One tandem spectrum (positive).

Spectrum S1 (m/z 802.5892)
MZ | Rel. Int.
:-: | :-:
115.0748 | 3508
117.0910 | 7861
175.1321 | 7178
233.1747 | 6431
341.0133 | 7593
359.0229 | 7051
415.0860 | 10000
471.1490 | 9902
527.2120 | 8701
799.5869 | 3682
Fragments with one fitting formula: 117.0910 C6H13O2+. Eluted at 607 s.

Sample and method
Organism: Homo sapiens
Acquired on: maXis
Study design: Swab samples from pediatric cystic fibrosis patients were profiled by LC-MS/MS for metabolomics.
Clinical group: pediatric cystic fibrosis
Method: maXis LC-MS/MS
Data set: Pediatric CF samples
Repository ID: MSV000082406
